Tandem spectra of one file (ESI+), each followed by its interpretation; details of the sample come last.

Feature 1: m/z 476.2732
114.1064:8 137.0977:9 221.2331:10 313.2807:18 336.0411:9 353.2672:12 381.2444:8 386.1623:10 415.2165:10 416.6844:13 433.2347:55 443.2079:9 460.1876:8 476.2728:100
Tentatively the lipid LPE 16:0 (C21H44NO7P, [M+Na]+). Eluted at 450 s.

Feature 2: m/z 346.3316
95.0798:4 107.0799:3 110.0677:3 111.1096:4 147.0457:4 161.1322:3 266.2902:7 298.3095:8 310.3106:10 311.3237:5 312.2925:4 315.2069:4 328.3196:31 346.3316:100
Ion formula probably C20H44NO3+. Estimated probability 0.89. Eluted at 451 s.
Peaks: 161.1322 C12H17+ (C8H27NO3 lost) | 298.3095 C19H40NO+ (CH4O2 lost) | 310.3106 C20H40NO+ (2 H2O lost) | 328.3196 C20H42NO2+ (H2O lost) | 346.3316 precursor

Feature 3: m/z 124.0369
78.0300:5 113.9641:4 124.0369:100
Ion formula probably C4H7NNaO2+. This scan alone may not settle the call. Eluted at 451 s.

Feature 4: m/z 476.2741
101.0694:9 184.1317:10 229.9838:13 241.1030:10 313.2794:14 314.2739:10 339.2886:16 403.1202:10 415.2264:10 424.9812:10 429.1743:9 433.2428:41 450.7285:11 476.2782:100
Composition C21H44NNaO7P+; not identified further. This scan alone may not settle the call. Eluted at 452 s.

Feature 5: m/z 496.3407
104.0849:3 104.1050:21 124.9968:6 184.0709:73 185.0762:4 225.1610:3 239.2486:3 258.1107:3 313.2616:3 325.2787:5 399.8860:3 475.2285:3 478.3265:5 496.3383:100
Composition C24H51NO7P+; not identified further. This scan alone may not settle the call. Eluted at 453 s.

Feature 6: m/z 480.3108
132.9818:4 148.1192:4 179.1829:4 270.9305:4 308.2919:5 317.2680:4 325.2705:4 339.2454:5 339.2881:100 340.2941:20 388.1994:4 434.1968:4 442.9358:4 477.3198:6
Ion formula probably C23H47NO7P+. Likely class: Glycerophospholipids. Estimated probability 0.80. Eluted at 453 s.
Peaks: 317.2680 C18H37O4+ (C5H10NO3P lost) | 339.2881 C21H39O3+ (C2H8NO4P lost)

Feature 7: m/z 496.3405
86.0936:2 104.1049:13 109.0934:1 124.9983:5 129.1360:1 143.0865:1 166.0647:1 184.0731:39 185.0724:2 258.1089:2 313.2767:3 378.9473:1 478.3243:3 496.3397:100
Composition C24H51NO7P+; not identified further. This scan alone may not settle the call. Estimated probability 0.93. Eluted at 454 s.
Peaks: 184.0731 C5H15NO4P+ | 258.1089 C8H21NO6P+ | 496.3397 precursor

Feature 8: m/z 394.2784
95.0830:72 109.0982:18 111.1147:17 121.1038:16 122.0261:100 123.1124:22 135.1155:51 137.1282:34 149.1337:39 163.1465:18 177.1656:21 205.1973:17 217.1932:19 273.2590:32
Composition C23H40NO2S+; not identified further. This scan alone may not settle the call. Eluted at 458 s.

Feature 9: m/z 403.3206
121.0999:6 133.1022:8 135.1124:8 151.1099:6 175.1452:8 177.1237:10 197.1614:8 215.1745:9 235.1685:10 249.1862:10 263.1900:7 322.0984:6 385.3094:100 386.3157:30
Likely formula C26H42O3 ([M+H]+, ion C26H43O3+). Estimated probability 0.75. Eluted at 462 s.
Peaks: 121.0999 C9H13+ | 133.1022 C10H13+ | 235.1685 C15H23O2+ (C11H20O lost) | 249.1862 C16H25O2+ (C10H18O lost) | 385.3094 C26H41O2+ (H2O lost)

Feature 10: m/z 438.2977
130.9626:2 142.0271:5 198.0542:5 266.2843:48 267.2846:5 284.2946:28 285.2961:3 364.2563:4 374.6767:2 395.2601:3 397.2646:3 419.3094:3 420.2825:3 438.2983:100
Tentatively the lipid LPE O-16:1 (C21H44NO6P, [M+H]+). This scan alone may not settle the call. Estimated probability 0.59. Eluted at 464 s.
Peaks: 142.0271 C2H9NO4P+ | 266.2843 C18H36N+ (C3H9O6P lost) | 284.2946 C18H38NO+ (C3H7O5P lost) | 438.2983 precursor

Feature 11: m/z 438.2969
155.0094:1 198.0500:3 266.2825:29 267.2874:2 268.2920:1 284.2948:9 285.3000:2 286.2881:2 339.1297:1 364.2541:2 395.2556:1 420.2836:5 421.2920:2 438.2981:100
Composition C21H45NO6P+; not identified further. This scan alone may not settle the call. Estimated probability 0.97. Eluted at 465 s.
Peaks: 155.0094 C3H8O5P+ | 266.2825 C18H36N+ (C3H9O6P lost) | 284.2948 C18H38NO+ (C3H7O5P lost) | 395.2556 C19H40O6P+ (C2H5N lost) | 438.2981 precursor

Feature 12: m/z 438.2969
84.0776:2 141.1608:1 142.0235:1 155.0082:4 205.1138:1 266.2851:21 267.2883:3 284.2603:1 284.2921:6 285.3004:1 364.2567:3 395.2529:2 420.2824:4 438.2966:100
Composition C21H45NO6P+; not identified further. This scan alone may not settle the call. Eluted at 466 s.

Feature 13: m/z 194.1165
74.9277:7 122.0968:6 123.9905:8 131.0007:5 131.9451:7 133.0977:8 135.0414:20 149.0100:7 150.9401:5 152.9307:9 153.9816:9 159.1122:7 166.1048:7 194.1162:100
Ion formula probably C11H16NO2+. This scan alone may not settle the call. Eluted at 467 s.

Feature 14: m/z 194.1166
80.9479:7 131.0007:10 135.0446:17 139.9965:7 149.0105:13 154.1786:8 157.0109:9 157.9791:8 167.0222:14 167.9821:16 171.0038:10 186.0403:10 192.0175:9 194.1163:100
Ion formula probably C11H16NO2+. This scan alone may not settle the call. Eluted at 470 s.

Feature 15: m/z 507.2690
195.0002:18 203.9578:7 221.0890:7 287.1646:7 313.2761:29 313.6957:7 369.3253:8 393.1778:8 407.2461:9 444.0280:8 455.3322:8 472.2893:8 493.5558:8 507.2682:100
Ion formula probably C22H45NaO9P+. This scan alone may not settle the call. Eluted at 474 s.

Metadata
Species: Mus musculus
Instrument: maXis
This injection: method: reverse phase C18, ESI positive, maXis Impact HD; health: NASH, HCC, no IgA; genotype: Iga knockout; strain: C57Bl/6; extract: ethanol-water (9:1); antibiotics: none; time: 11 months; material: feces; treatment: high-fat diet
Title: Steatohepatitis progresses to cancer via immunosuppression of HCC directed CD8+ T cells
